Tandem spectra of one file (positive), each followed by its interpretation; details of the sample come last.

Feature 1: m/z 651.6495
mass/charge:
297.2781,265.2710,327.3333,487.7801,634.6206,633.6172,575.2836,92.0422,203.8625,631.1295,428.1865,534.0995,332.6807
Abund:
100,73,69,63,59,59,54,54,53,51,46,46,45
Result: Likely inorganic or metal-containing ion. This scan alone may not settle the call. Observed at 62.8 min.

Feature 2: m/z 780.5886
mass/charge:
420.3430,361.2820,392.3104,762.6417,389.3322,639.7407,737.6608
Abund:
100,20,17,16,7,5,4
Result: Ion formula C45H83NO7P+; adduct and structure open. This scan alone may not settle the call. Observed at 61.8 min.

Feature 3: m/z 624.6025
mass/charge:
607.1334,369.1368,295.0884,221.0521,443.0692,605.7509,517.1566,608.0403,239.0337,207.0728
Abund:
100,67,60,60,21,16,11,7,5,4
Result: Likely siloxane background ion. This scan alone may not settle the call. Observed at 61.8 min.

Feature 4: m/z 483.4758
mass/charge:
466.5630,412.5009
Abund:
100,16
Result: Tentative composition C31H63O3+. This scan alone may not settle the call. Some main peaks are unassigned, so the spectrum may be mixed. Observed at 62.8 min.

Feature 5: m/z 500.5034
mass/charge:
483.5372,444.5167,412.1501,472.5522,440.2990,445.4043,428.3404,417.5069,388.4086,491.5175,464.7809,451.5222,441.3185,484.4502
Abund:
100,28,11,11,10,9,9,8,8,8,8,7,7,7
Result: Tentative composition C31H66NO3+. This scan alone may not settle the call. Observed at 62.7 min.

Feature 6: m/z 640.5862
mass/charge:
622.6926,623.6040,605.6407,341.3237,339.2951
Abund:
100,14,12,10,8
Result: Tentative composition C39H78NO5+. Some main peaks are unassigned, so the spectrum may be mixed. Observed at 63.5 min.

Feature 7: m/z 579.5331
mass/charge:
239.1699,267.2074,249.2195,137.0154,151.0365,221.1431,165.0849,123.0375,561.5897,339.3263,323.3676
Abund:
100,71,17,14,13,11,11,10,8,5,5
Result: Ion formula C37H71O4+; adduct and structure open. This scan alone may not settle the call. Observed at 63.4 min.

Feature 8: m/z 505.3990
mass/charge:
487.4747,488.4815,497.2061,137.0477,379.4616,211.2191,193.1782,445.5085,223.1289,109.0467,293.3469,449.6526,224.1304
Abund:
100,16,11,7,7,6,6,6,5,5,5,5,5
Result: Tentative composition C30H53N2O4+. This scan alone may not settle the call. Observed at 62.5 min.

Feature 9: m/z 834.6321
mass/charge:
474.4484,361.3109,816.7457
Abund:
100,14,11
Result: Tentative composition C49H89NO7P+. This scan alone may not settle the call. Observed at 63.5 min.

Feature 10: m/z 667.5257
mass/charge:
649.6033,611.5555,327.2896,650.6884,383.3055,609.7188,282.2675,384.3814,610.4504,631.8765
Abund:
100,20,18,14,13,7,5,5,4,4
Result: Likely inorganic or metal-containing ion. Observed at 61.9 min.

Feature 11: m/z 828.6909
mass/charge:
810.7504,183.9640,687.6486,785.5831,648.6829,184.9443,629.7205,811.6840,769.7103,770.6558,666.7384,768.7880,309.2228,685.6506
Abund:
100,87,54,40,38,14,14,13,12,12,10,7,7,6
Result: Tentative composition C48H94NO9+. This scan alone may not settle the call. Observed at 62.7 min.

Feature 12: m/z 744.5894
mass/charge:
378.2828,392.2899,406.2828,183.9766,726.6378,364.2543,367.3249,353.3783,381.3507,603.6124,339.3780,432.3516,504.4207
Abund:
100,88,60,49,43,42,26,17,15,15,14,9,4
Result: Tentative composition C42H83NO7P+. This scan alone may not settle the call. Observed at 62.0 min.

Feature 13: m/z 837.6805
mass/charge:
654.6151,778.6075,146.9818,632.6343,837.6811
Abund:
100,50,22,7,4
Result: Probably SM 42:1;O2, C47H95N2O6P, as [M+Na]+. Observed at 62.4 min.
Peak assignments: 146.9818 C2H5NaO4P+; 632.6343 C42H82NO2+; 654.6151 C42H81NNaO2+; 778.6075 C44H86NNaO6P+ (C3H9N lost); 837.6811 C47H95N2NaO6P+ precursor

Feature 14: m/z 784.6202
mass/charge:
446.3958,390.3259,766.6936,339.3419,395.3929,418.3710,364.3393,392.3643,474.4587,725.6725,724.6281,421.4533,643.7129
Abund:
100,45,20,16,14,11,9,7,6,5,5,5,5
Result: Ion formula C45H87NO7P+; adduct and structure open. This scan alone may not settle the call. Observed at 63.3 min.

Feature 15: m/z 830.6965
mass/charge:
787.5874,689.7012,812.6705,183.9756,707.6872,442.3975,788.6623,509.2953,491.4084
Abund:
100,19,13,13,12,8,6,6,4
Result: Ion formula C48H97NO7P+; adduct and structure open. This scan alone may not settle the call. Some main peaks are unassigned, so the spectrum may be mixed. Observed at 62.9 min.

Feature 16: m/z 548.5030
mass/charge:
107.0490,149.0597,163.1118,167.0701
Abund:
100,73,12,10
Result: Likely Irganox 1076, CCCCCCCCCCCCCCCCCCOC(=O)CCc1cc(C(C)(C)C)c(O)c(C(C)(C)C)c1 or a close isomer (C35H62O3, [M+NH4]+). Class: Fatty Acyls. Observed at 62.1 min.
Peak assignments: 107.0490 C7H7O+; 149.0597 C9H9O2+; 163.1118 C11H15O+; 167.0701 C9H11O3+
Ranked candidates for C35H62O3 [M+NH4]+: Irganox 1076, CCCCCCCCCCCCCCCCCCOC(=O)CCc1cc(C(C)(C)C)c(O)c(C(C)(C)C)c1 (82%); none of these (18%)

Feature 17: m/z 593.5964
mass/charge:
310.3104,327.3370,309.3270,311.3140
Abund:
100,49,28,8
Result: Likely CCCCCCCCCCCCCCCCCC(=O)NCCNC(=O)CCCCCCCCCCCCCCCCC or a close isomer (C38H76N2O2, [M+H]+). Class: Fatty Acyls. Observed at 62.7 min.
Peak assignments: 309.3270 C20H41N2+; 310.3104 C20H40NO+; 327.3370 C20H43N2O+
Ranked candidates for C38H76N2O2 [M+H]+: CCCCCCCCCCCCCCCCCC(=O)NCCNC(=O)CCCCCCCCCCCCCCCCC (75%); none of these (25%)

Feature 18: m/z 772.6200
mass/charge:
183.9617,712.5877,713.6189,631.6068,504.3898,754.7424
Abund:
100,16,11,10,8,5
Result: Tentative composition C44H87NO7P+. This scan alone may not settle the call. Some main peaks are unassigned, so the spectrum may be mixed. Observed at 63.2 min.

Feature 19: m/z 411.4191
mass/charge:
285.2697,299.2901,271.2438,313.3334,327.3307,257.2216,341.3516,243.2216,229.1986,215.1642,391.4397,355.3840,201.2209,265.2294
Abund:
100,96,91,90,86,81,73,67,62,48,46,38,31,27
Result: Tentative composition C27H55O2+. This scan alone may not settle the call. Some main peaks are unassigned, so the spectrum may be mixed. Observed at 62.6 min.

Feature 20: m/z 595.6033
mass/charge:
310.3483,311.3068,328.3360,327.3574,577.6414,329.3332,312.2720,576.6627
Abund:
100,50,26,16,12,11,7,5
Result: Tentative composition C38H77N2O2+. The selected precursor is its M+2 isotope peak. Observed at 62.8 min.

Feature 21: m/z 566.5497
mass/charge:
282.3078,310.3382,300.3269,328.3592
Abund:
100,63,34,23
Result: Ion formula C36H72NO3+; adduct and structure open. This scan alone may not settle the call. Some main peaks are unassigned, so the spectrum may be mixed. Observed at 61.7 min.

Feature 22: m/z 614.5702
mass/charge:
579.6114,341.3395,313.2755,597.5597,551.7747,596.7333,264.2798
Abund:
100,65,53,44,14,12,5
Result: Tentative composition C37H76NO5+. This scan alone may not settle the call. Observed at 63.3 min.

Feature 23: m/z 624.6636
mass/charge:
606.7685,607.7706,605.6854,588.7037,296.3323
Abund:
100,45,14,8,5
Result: Ion formula C41H86NO2+; adduct and structure open. This scan alone may not settle the call. Observed at 62.9 min.

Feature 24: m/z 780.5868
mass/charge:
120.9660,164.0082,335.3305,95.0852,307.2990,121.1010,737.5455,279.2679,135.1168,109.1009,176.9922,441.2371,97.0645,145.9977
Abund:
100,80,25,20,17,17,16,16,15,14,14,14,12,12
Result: Fragments with one fitting formula: 135.1168 C10H15+, 121.1010 C9H13+, 109.1009 C8H13+, 97.0645 C6H9O+, 95.0852 C7H11+. Observed at 63.3 min.

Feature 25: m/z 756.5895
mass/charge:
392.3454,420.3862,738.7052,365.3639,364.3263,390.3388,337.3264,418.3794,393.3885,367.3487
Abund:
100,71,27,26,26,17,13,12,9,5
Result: Tentative composition C43H83NO7P+. Class: Glycerophospholipids. This scan alone may not settle the call. Observed at 61.9 min.

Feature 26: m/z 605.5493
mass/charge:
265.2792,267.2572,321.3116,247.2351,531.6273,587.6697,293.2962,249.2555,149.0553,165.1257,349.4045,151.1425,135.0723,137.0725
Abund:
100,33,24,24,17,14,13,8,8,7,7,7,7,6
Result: Ion formula C39H73O4+; adduct and structure open. This scan alone may not settle the call. Observed at 63.6 min.

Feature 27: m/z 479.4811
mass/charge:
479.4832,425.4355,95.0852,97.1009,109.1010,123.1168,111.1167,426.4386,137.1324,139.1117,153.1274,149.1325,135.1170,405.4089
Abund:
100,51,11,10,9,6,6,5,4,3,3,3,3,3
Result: Tentative composition C32H63O2+. Observed at 63.8 min.
Peak assignments: 95.0852 C7H11+; 97.1009 C7H13+; 109.1010 C8H13+; 111.1167 C8H15+; 123.1168 C9H15+; 135.1170 C10H15+; 137.1324 C10H17+; 139.1117 C9H15O+; 149.1325 C11H17+; 153.1274 C10H17O+; 405.4089 C28H53O+ (C4H10O lost); 425.4355 C28H57O2+ (C4H6 lost); 479.4832 C32H63O2+ precursor

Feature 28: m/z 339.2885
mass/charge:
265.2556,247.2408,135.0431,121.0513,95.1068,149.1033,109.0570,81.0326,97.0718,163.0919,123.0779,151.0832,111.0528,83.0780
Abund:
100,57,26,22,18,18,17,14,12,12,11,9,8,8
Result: Tentative composition C21H39O3+. Observed at 63.4 min.

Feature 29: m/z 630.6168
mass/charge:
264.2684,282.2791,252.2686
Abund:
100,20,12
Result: Tentatively the lipid Cer 42:2;O2 (C42H81NO3, [M+H-H2O]+). Observed at 63.8 min.
Peak assignments: 252.2686 C17H34N+; 264.2684 C18H34N+; 282.2791 C18H36NO+

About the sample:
Sample origin: Homo sapiens
MS platform: LTQ Orbitrap Velos
Time: 18 hours
Material: Calu-3 2B4 cells
Method: lipidomics, positive mode
Treatment: MERS-CoV expressing RFP infection
Data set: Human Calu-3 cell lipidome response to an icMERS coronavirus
